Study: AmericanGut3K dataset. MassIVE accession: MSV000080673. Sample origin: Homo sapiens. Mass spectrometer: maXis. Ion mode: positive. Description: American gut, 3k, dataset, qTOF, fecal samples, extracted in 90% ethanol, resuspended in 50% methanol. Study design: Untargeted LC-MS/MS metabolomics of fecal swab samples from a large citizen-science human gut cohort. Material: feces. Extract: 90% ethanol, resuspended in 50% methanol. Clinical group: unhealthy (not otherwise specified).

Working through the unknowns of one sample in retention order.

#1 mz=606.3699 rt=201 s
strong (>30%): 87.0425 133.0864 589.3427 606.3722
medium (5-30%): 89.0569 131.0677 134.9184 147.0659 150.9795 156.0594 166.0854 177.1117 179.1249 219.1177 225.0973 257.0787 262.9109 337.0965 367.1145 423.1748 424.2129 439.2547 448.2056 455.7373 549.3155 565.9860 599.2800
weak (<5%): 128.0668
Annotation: Composition C26H56NO14+; not identified further.

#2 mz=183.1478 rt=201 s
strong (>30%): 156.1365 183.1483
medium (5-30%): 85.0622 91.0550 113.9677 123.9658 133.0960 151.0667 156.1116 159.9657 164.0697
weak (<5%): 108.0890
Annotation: Tentative composition C10H19N2O+. This scan alone may not settle the call. Much of the strong signal is not assigned to this ion.

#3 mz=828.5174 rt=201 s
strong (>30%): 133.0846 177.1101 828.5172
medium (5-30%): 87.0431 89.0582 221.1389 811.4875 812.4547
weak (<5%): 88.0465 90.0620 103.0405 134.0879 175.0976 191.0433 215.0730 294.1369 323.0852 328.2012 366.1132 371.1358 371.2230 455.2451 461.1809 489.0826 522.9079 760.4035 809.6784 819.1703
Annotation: Tentative composition C36H78NO19+. This scan alone may not settle the call.

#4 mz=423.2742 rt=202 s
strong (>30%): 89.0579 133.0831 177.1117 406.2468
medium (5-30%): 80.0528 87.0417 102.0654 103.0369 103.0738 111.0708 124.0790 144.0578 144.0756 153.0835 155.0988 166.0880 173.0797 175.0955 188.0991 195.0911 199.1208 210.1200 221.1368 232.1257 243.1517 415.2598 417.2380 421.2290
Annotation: Losses from the precursor: NH3 to 406.2468. Small ions: 144.0756 C5H10N3O2+, 102.0654 C3H8N3O+. No confident formula. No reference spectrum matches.

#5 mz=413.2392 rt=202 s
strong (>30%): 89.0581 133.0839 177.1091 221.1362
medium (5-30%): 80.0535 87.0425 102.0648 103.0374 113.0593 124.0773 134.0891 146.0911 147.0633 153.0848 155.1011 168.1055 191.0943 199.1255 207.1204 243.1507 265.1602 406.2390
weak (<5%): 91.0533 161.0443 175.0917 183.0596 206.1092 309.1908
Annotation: Reads as magnesium adduct ion (MgC15H39N3O6S+).

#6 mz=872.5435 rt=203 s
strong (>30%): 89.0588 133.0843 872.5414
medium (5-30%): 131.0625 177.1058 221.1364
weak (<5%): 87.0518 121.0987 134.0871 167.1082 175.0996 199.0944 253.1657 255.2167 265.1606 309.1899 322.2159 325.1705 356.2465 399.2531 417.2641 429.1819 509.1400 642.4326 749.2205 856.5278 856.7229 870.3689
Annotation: Tentative composition C38H82NO20+. This scan alone may not settle the call.

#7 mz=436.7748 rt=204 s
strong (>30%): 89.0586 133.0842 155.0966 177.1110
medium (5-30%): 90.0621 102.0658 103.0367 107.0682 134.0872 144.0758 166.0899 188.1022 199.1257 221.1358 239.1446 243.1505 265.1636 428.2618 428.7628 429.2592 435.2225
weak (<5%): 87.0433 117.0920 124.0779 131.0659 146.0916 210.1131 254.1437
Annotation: Small ions: 144.0758 C5H10N3O2+, 89.0586 C4H9O2+. No confident formula. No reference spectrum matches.

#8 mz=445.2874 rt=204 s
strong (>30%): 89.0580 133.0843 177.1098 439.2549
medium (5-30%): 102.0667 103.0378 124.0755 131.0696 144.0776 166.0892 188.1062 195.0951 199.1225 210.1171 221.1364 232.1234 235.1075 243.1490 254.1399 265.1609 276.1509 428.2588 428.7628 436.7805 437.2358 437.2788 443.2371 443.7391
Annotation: Losses from the precursor: NH3 to 428.2588. Small ions: 103.0378 C4H7O3+. No confident formula. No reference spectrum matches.

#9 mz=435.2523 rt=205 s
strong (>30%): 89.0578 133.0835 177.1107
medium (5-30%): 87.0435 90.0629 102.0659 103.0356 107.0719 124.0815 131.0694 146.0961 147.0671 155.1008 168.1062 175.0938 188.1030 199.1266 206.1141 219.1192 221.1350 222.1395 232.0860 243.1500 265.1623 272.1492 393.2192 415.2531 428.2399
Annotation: Small ions: 146.0961 C10H12N+, 87.0435 C4H7O2+. No confident formula. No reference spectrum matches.

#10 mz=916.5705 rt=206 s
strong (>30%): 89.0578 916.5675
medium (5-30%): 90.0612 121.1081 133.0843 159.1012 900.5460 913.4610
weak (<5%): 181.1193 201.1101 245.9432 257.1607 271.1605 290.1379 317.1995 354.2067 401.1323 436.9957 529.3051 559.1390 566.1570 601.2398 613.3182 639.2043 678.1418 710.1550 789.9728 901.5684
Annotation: Tentative composition C40H86NO21+.

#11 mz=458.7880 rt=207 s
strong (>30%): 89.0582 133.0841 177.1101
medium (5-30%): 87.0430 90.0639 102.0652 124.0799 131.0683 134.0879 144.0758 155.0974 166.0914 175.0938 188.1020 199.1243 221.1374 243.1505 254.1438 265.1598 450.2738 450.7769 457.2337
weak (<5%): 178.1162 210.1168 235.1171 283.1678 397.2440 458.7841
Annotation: Small ions: 144.0758 C5H10N3O2+, 102.0652 C3H8N3O+, 87.0430 C4H7O2+. No confident formula. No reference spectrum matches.

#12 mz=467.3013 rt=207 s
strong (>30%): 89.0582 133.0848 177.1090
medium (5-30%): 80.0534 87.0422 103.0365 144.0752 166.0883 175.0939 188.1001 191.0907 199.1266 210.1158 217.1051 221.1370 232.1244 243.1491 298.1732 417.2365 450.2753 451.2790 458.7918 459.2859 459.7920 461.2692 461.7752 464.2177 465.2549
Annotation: Tentative composition C26H43O7+. Much of the strong signal is not assigned to this ion.

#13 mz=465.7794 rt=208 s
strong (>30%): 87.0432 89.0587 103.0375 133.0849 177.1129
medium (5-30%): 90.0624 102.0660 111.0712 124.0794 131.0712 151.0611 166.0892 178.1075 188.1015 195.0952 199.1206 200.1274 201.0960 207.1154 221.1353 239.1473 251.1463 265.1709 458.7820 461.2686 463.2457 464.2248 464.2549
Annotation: Small ions: 89.0587 C4H9O2+, 87.0432 C4H7O2+. No confident formula. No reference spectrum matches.

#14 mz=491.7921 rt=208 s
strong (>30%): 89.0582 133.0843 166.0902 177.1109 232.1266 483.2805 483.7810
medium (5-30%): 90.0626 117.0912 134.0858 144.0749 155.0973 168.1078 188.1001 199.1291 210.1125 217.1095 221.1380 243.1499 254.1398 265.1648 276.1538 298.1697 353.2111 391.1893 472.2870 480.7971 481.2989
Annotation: Small ions: 117.0912 C6H13O2+. No confident formula. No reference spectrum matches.

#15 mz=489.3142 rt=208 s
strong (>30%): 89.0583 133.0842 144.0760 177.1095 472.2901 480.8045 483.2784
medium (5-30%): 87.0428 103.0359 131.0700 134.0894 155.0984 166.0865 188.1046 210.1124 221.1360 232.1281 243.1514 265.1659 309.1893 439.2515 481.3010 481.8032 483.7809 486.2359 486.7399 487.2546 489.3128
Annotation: Small ions: 144.0760 C5H10N3O2+, 87.0428 C4H7O2+. No confident formula. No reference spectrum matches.

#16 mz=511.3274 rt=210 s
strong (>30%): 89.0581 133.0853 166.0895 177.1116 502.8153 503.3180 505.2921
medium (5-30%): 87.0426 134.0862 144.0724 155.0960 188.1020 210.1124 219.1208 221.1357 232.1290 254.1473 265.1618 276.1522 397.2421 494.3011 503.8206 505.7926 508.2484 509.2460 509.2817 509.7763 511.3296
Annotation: Tentative composition C28H47O8+. This scan alone may not settle the call. Much of the strong signal is not assigned to this ion.

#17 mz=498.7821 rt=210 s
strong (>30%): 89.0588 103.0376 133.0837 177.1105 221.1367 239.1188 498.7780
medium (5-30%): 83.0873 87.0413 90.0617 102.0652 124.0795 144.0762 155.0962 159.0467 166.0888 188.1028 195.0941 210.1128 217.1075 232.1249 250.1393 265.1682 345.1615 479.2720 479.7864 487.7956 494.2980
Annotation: Small ions: 102.0652 C3H8N3O+, 89.0588 C4H9O2+. No confident formula. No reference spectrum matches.

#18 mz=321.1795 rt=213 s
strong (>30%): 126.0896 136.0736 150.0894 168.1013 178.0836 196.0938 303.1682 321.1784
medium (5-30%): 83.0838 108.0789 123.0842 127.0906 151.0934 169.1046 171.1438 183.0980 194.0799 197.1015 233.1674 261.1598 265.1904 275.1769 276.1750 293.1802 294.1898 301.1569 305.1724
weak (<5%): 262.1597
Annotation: Tentative composition C17H25N2O4+. This scan alone may not settle the call.

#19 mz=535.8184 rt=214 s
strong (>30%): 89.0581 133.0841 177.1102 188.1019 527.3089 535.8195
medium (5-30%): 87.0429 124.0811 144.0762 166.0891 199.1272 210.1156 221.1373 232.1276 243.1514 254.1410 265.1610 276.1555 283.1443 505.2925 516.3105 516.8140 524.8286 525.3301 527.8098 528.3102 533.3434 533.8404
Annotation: Small ions: 144.0762 C5H10N3O2+, 87.0429 C4H7O2+. No confident formula. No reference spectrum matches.
